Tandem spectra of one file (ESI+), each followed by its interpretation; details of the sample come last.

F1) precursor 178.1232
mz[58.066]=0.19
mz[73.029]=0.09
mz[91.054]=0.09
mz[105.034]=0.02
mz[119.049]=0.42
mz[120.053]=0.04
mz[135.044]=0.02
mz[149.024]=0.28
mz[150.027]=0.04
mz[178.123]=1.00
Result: Ion C11H16NO+, likely [M]+ of C11H16NO; structure open. It comes off at 3.4 min.
Peak formulas, by exact mass: 58.066 = C3H8N+ | 91.054 = C7H7+ (C4H9NO lost) | 105.034 = C7H5O+ (C4H11N lost) | 119.049 = C8H7O+ (C3H9N lost) | 178.123 = precursor
Chance of each structure for C11H16NO [M]+: (2-formylphenyl)methyl-trimethylazanium, C[N+](C)(C)Cc1ccccc1C=O 30% | (3-formylphenyl)methyl-trimethylazanium, C[N+](C)(C)Cc1cccc(C=O)c1 25% | trimethyl(phenacyl)azanium, C[N+](C)(C)CC(=O)c1ccccc1 9% | not listed 36%

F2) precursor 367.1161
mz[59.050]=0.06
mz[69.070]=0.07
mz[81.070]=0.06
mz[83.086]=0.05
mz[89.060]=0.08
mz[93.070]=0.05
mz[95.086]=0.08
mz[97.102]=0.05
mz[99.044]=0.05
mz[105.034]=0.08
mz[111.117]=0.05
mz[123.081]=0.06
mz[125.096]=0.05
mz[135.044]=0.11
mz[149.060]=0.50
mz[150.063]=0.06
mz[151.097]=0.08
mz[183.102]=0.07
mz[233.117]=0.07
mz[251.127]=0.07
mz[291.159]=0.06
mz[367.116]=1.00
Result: Tentative composition C19H20NaO6+. This scan alone may not settle the call. It comes off at 3.4 min.
Peak formulas, by exact mass: 59.050 = C3H7O+ | 69.070 = C5H9+ | 81.070 = C6H9+ | 83.086 = C6H11+ | 89.060 = C4H9O2+ | 93.070 = C7H9+ | 95.086 = C7H11+ | 97.102 = C7H13+ | 99.044 = C5H7O2+ | 105.034 = C7H5O+ | 111.117 = C8H15+ | 123.081 = C8H11O+ | 125.096 = C8H13O+ | 135.044 = C8H7O2+ | 149.060 = C9H9O2+ | 183.102 = C10H15O3+ | 233.117 = C14H17O3+ | 367.116 = precursor

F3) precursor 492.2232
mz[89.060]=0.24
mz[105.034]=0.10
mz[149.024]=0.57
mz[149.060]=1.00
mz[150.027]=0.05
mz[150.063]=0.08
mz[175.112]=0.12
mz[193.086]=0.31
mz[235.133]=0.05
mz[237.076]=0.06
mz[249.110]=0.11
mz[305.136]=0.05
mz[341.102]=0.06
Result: Ion C25H34NO9+, likely [M+NH4]+ of C25H30O9; structure open. It comes off at 3.3 min.
Peak formulas, by exact mass: 89.060 = C4H9O2+ | 105.034 = C7H5O+ | 149.024 = C8H5O3+ | 149.060 = C9H9O2+ | 175.112 = C12H15O+ | 193.086 = C11H13O3+ | 235.133 = C14H19O3+ | 237.076 = C12H13O5+

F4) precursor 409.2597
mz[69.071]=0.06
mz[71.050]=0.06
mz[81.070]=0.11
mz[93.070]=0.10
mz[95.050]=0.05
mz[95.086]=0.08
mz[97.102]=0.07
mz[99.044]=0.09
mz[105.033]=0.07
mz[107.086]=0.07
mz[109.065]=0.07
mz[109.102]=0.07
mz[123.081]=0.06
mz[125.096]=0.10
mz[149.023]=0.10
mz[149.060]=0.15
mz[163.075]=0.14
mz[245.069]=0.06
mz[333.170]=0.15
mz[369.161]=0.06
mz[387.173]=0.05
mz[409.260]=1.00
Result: Low-mass fragments fit 109.102 C8H13+, 107.086 C8H11+, 97.102 C7H13+, 95.086 C7H11+, 93.070 C7H9+, 81.070 C6H9+, 71.050 C4H7O+, 69.071 C5H9+. Ranked ion formulas (unconfirmed): C23H37O6+, score 0.36. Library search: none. It comes off at 3.4 min.

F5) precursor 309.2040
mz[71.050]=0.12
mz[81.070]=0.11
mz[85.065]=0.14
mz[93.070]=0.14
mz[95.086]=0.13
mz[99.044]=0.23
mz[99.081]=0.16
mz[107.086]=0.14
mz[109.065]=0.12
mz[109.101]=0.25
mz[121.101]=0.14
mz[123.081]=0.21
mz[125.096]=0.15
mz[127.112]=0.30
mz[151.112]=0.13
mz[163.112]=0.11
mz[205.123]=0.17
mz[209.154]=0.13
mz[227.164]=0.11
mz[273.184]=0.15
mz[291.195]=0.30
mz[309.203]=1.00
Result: Mass differences fit H2O to 291.195, 2 H2O to 273.184. Ranked ion formulas (unconfirmed): C18H29O4+, score 0.77; C16H30NaO4+, score 0.18. Assuming C18H29O4+: assigned ions: 291.195 C18H27O3+, 273.184 C18H25O2+, 227.164 C13H23O3+, 209.154 C13H21O2+, 205.123 C13H17O2+, 163.112 C11H15O+, 151.112 C10H15O+, 127.112 C8H15O+, 125.096 C8H13O+, 123.081 C8H11O+, 121.101 C9H13+, 109.101 C8H13+, 109.065 C7H9O+, 107.086 C8H11+, 99.081 C6H11O+, 99.044 C5H7O2+, 95.086 C7H11+, 93.070 C7H9+, 85.065 C5H9O+, 81.070 C6H9+, 71.050 C4H7O+. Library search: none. It comes off at 3.0 min.

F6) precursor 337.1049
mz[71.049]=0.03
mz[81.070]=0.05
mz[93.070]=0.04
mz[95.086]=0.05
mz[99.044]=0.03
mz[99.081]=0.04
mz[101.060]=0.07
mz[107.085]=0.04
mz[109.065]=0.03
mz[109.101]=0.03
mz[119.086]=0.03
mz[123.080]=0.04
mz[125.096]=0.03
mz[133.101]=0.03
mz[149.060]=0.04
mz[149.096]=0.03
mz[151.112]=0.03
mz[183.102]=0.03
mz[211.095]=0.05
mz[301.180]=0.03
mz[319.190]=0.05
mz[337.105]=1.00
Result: Tentatively Diethylene glycol dibenzoate, O=C(OCCOCCOC(=O)c1ccccc1)c1ccccc1 or a related isomer (C18H18O5, [M+Na]+). This ion alone may not settle the call. It comes off at 3.1 min.
Peak formulas, by exact mass: 71.049 = C4H7O+ | 81.070 = C6H9+ | 93.070 = C7H9+ | 95.086 = C7H11+ | 99.044 = C5H7O2+ | 99.081 = C6H11O+ | 101.060 = C5H9O2+ | 107.085 = C8H11+ | 109.065 = C7H9O+ | 109.101 = C8H13+ | 119.086 = C9H11+ | 123.080 = C8H11O+ | 125.096 = C8H13O+ | 133.101 = C10H13+ | 149.060 = C9H9O2+ | 149.096 = C10H13O+ | 151.112 = C10H15O+ | 183.102 = C10H15O3+ | 337.105 = precursor

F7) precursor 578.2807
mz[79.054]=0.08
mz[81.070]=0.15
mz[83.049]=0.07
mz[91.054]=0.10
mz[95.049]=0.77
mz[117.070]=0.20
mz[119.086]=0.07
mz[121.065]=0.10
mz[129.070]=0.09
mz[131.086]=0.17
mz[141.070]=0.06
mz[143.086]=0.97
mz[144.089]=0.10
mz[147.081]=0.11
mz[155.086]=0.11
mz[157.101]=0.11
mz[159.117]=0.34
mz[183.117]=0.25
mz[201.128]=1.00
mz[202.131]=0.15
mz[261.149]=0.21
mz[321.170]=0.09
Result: Ion C26H44NO13+, likely [M+NH4]+ of C26H40O13; structure open. It comes off at 3.2 min.
Peak formulas, by exact mass: 79.054 = C6H7+ | 81.070 = C6H9+ | 83.049 = C5H7O+ | 91.054 = C7H7+ | 95.049 = C6H7O+ | 117.070 = C9H9+ | 119.086 = C9H11+ | 121.065 = C8H9O+ | 129.070 = C10H9+ | 131.086 = C10H11+ | 141.070 = C11H9+ | 143.086 = C11H11+ | 147.081 = C10H11O+ | 155.086 = C12H11+ | 157.101 = C12H13+ | 159.117 = C12H15+ | 183.117 = C14H15+ | 201.128 = C14H17O+ | 261.149 = C16H21O3+ | 321.170 = C18H25O5+

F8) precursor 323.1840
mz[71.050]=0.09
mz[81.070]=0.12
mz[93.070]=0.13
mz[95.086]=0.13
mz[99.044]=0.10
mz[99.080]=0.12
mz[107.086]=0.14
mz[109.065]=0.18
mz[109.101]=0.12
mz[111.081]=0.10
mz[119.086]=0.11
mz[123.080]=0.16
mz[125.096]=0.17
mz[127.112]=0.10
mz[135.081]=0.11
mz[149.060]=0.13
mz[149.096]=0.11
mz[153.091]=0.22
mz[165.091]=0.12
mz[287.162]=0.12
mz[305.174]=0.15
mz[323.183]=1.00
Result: Tentative composition C18H27O5+. This scan alone may not settle the call. It comes off at 3.2 min.
Peak formulas, by exact mass: 71.050 = C4H7O+ | 81.070 = C6H9+ | 93.070 = C7H9+ | 95.086 = C7H11+ | 99.044 = C5H7O2+ | 99.080 = C6H11O+ | 107.086 = C8H11+ | 109.065 = C7H9O+ | 109.101 = C8H13+ | 111.081 = C7H11O+ | 119.086 = C9H11+ | 123.080 = C8H11O+ | 125.096 = C8H13O+ | 127.112 = C8H15O+ | 135.081 = C9H11O+ | 149.060 = C9H9O2+ | 149.096 = C10H13O+ | 153.091 = C9H13O2+ | 165.091 = C10H13O2+ | 305.174 = C18H25O4+ (H2O lost) | 323.183 = precursor

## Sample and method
Species: Homo sapiens
Mass spectrometer: Q Exactive
Extract: ethanol-water (9:1)
Method: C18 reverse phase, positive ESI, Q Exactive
Time: day 1
Material: feces
Tags: SEED, untargeted metabolomics, fecal
